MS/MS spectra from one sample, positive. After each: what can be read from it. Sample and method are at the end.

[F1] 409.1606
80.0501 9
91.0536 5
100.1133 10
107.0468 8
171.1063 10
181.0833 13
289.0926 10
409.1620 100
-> Ion formula C22H26NaO6+; adduct and structure open. This ion alone may not settle the call. Eluted at 5.3 min.

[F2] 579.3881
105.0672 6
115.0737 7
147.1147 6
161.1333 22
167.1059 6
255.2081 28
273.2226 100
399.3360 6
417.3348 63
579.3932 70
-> Likely Timosaponin a1, CC1CCC2(OC1)OC1CC3C4CCC5CC(OC6OC(CO)C(O)C(O)C6O)CCC5(C)C4CCC3(C)C1C2C or a close isomer (C33H54O8, [M+H]+). Confidence 0.87. Eluted at 5.3 min.
Chance of each structure: Timosaponin a1, CC1CCC2(OC1)OC1CC3C4CCC5CC(OC6OC(CO)C(O)C(O)C6O)CCC5(C)C4CCC3(C)C1C2C as [M+H]+ (0.49); Asparagoside B, CC(CCC1(O)OC2CC3C4CCC5CC(O)CCC5(C)C4CCC3(C)C2C1C)COC1OC(CO)C(O)C(O)C1O as [M+H-H2O]+ (0.05); CC1CCC2(OC1)OC1CC3C4CCC5CC(OC(O)C(O)=C(O)C(O)CCO)CCC5(C)C4CCC3(C)C1C2C as [M+H]+ (0.03); something else (0.43)
Fragment ions: 161.1333 C12H17+; 167.1059 C10H15O2+; 273.2226 C19H29O+; 417.3348 C27H45O3+; 579.3932 C33H55O8+ (precursor)

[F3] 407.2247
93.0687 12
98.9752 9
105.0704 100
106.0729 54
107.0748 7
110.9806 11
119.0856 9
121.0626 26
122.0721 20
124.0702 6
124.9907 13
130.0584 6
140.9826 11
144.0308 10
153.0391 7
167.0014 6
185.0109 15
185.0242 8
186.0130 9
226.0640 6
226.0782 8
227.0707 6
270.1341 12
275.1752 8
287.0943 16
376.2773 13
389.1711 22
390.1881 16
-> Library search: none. Formula: undetermined. Fragments with one fitting formula: 119.0856 C9H11+, 105.0704 C8H9+. Eluted at 5.5 min.

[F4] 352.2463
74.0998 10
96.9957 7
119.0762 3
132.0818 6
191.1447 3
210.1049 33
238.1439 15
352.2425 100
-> Best ion formula, uncertain: C18H35NNaO4+. This ion alone may not settle the call. Eluted at 5.5 min.

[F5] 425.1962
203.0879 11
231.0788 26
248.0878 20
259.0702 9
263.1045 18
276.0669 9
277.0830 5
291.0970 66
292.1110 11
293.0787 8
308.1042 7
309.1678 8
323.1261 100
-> Likely formula C25H28O6 ([M+H]+, ion C25H29O6+). Confidence 0.71. Eluted at 5.7 min.
Fragment ions: 231.0788 C17H11O+; 263.1045 C18H15O2+; 293.0787 C18H13O4+; 309.1678 C17H25O5+; 323.1261 C20H19O4+

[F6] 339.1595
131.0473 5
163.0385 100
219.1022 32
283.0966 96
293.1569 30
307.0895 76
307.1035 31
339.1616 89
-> Likely formula C21H22O4 ([M+H]+, ion C21H23O4+). Confidence 0.80. Eluted at 5.7 min.
Chance of each structure for C21H22O4 [M+H]+: 4'-Hydroxyisoderricin, COc1ccc2c(c1CC=C(C)C)OC(c1ccc(O)cc1)CC2=O (0.20); CC(C)=CCc1c(O)cc(C)c2c1OC(c1ccc(O)cc1)CC2=O (0.13); COc1ccc(C(=O)C=Cc2cccc(O)c2)c(O)c1CC=C(C)C (0.07); 4-Hydroxyderricin, COc1ccc(C(=O)C=Cc2ccc(O)cc2)c(O)c1CC=C(C)C (0.07); something else (0.53)
Fragment ions: 163.0385 C9H7O3+; 219.1022 C13H15O3+; 283.0966 C17H15O4+; 339.1616 C21H23O4+ (precursor)

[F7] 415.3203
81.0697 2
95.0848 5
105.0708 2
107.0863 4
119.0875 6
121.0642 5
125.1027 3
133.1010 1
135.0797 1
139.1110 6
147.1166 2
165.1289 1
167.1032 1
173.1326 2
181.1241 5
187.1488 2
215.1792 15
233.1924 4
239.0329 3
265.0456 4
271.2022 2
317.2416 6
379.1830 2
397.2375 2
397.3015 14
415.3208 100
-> Best ion formula, uncertain: C27H43O3+. Eluted at 5.7 min.

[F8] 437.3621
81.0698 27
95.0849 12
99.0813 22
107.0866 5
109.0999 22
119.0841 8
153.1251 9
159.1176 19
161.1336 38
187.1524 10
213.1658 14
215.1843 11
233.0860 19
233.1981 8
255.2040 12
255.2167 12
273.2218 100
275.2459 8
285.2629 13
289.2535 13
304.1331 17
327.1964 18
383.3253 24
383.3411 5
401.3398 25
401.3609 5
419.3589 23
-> Likely formula C27H48O4 ([M+H]+, ion C27H49O4+). Eluted at 5.8 min.

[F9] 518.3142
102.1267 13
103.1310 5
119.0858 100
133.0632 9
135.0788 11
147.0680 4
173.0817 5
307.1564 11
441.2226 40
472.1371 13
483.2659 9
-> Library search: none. Formula: undetermined. Fragments with one fitting formula: 119.0858 C9H11+, 102.1267 C6H16N+. Eluted at 6.0 min.

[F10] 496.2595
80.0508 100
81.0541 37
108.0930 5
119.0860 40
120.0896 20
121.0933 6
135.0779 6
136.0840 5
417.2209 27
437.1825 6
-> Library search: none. Formula: undetermined. Fragments with one fitting formula: 119.0860 C9H11+, 80.0508 C5H6N+. Eluted at 6.0 min.

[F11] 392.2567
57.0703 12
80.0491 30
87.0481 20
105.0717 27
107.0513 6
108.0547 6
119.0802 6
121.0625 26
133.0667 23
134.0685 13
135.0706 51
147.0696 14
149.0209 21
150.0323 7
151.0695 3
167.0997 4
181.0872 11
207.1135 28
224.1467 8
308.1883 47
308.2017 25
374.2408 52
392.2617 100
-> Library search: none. Formula: undetermined. Fragments with one fitting formula: 119.0802 C4H11N2O2+, 57.0703 C4H9+. Eluted at 6.2 min.

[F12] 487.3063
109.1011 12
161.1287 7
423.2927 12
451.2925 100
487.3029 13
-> Ion formula C29H43O6+; adduct and structure open. Eluted at 6.2 min.

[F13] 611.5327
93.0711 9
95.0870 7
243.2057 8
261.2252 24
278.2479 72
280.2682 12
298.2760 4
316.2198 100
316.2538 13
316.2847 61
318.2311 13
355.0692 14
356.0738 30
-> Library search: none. Formula: undetermined. Fragments with one fitting formula: 95.0870 C7H11+, 93.0711 C7H9+. Eluted at 6.4 min.

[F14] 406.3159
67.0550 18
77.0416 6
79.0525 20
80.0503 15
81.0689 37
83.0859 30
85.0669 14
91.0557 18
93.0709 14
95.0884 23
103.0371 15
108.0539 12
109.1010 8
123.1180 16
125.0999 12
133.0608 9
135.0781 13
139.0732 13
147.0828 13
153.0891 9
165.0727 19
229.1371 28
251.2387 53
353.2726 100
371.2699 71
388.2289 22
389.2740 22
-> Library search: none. Formula: undetermined. Fragments with one fitting formula: 123.1180 C9H15+, 109.1010 C8H13+, 93.0709 C7H9+, 83.0859 C6H11+, 80.0503 C5H6N+, 67.0550 C5H7+. Eluted at 6.5 min.

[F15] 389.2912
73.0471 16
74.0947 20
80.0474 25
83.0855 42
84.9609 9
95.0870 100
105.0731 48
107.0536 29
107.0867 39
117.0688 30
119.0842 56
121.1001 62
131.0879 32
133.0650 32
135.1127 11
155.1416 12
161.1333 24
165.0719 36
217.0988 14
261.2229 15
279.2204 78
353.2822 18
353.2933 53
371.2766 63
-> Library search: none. Formula: undetermined. Fragments with one fitting formula: 161.1333 C12H17+, 107.0867 C8H11+, 95.0870 C7H11+, 83.0855 C6H11+. Eluted at 6.5 min.

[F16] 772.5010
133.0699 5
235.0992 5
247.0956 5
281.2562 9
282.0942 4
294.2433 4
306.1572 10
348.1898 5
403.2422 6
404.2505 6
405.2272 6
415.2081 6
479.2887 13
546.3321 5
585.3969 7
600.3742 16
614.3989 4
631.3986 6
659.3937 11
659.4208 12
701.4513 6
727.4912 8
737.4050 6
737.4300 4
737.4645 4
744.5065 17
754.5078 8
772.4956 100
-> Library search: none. Formula: undetermined. Neutral losses: CO to 744.5065, H2O + NH3 to 737.4645. Eluted at 6.5 min.

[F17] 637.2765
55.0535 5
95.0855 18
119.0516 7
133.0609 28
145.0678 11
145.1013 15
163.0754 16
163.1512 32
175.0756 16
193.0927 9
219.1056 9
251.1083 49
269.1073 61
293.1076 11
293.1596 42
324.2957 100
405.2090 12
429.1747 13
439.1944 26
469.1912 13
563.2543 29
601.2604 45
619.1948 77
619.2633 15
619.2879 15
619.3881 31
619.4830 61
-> Best ion formula, uncertain: C39H41O8+. This ion alone may not settle the call. Eluted at 6.5 min.

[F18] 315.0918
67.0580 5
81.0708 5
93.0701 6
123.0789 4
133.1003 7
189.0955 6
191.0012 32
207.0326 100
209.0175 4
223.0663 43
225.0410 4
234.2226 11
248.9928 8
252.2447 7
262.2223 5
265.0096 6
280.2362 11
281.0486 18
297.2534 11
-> Likely siloxane background ion. Confidence 0.95. Eluted at 6.6 min.

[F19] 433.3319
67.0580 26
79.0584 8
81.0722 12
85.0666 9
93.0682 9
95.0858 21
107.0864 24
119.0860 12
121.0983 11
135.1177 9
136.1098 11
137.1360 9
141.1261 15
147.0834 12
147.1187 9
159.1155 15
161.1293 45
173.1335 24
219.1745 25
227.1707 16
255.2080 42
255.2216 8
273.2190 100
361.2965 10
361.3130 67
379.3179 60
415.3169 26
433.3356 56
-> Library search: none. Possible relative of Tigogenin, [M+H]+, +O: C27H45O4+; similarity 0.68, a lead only. Formula: undetermined. Fragments with one fitting formula: 135.1177 C10H15+, 119.0860 C9H11+, 107.0864 C8H11+, 95.0858 C7H11+. Eluted at 6.6 min.

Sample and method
Source given for the study: unidentified soil organisms
Instrument: TripleTOF 5600
Material: soil
Method: positive mode, TripleTOF 5600
Dataset: Nitrogen deposition soil samples
Accession: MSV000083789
